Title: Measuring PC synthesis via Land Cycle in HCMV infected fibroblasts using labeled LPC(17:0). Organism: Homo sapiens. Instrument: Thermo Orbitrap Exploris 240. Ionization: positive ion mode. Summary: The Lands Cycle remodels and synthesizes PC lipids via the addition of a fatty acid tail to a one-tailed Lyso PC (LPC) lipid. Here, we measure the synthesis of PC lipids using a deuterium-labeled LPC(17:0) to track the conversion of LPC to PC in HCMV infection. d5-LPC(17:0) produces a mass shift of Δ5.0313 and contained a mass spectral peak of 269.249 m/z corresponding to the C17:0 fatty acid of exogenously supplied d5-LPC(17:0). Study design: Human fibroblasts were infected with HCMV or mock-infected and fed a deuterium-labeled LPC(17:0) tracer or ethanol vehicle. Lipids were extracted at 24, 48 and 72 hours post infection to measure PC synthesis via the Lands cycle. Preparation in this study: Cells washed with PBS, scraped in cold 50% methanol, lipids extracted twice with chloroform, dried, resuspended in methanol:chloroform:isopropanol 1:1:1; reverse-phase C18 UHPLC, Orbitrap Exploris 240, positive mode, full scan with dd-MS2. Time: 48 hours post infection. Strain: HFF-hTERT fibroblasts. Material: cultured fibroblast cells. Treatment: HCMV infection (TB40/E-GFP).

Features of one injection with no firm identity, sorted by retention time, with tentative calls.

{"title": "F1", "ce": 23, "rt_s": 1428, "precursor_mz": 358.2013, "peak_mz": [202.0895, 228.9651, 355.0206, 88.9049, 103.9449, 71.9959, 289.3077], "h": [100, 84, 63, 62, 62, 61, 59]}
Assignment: Ion formula probably C21H28NO4+. This scan alone may not settle the call. Much of the strong signal is not assigned to this ion.

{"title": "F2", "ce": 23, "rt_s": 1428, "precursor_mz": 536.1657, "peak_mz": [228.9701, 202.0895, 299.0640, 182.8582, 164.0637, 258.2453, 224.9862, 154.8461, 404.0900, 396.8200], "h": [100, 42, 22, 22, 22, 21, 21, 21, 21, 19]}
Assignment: Reads as siloxane background ion. This scan alone may not settle the call.

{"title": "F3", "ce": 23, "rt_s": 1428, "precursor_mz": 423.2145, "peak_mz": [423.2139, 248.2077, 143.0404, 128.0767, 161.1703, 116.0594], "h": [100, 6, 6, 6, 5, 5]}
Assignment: Ion formula probably C24H32NaO5+. This ion alone may not settle the call.

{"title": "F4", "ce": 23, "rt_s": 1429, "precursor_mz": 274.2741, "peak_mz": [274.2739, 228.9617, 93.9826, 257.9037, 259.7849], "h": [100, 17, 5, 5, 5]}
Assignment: Ion formula probably C16H36NO2+.

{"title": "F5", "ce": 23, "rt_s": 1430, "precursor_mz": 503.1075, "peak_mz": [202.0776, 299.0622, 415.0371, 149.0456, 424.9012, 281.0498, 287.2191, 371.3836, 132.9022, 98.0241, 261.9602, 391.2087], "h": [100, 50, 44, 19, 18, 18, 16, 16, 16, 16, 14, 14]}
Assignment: Unknown.

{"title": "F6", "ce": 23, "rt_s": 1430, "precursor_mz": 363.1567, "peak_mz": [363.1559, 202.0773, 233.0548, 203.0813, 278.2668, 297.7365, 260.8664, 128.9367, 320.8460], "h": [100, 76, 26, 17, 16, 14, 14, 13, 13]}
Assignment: Ion formula probably C21H24NaO4+. This ion alone may not settle the call. Much of the strong signal is not assigned to this ion.

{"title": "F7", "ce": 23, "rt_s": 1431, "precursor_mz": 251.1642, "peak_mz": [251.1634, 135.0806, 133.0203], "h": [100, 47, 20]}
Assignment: Ion formula probably C15H23O3+.
Peaks:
  135.0806 C9H11O+
  251.1634 C15H23O3+ (precursor)

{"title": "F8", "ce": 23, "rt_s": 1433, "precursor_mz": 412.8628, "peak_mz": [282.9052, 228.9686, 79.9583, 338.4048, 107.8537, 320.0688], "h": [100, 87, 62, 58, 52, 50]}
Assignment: Reads as inorganic or metal-containing ion.

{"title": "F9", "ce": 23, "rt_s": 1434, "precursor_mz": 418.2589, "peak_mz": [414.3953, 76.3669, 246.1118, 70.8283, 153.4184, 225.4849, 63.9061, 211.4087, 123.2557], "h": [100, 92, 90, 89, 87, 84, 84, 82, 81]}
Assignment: Ion formula probably C24H36NO5+. This scan alone may not settle the call. Much of the strong signal is not assigned to this ion.

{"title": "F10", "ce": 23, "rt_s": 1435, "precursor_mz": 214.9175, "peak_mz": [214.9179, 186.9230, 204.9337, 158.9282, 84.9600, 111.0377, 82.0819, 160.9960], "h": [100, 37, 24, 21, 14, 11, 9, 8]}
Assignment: Reads as inorganic or metal-containing ion.

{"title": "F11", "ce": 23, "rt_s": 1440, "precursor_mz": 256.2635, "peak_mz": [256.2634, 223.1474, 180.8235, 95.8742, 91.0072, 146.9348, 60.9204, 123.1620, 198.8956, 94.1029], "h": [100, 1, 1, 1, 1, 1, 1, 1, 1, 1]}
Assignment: Ion formula probably C16H34NO+. This scan alone may not settle the call.

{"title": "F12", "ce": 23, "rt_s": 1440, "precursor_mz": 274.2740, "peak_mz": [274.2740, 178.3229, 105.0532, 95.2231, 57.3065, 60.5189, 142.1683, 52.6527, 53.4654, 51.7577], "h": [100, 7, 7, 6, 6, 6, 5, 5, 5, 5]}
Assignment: Ion formula probably C16H36NO2+. This scan alone may not settle the call.

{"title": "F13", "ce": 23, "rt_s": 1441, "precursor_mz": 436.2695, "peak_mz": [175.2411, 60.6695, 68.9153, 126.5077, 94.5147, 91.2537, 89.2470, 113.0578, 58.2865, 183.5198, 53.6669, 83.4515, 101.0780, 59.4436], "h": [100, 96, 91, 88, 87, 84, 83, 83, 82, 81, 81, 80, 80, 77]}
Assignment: Ion formula probably C24H38NO6+. Much of the strong signal is not assigned to this ion.

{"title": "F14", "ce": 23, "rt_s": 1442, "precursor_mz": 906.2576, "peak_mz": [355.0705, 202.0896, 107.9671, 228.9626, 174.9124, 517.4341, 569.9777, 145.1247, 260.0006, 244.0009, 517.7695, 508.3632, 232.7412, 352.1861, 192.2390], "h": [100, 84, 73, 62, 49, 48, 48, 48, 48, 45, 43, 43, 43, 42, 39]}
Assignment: Reads as siloxane background ion. This scan alone may not settle the call.

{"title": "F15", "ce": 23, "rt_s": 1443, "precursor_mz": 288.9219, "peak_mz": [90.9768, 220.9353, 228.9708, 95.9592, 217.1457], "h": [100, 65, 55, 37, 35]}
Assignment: Reads as inorganic or metal-containing ion.
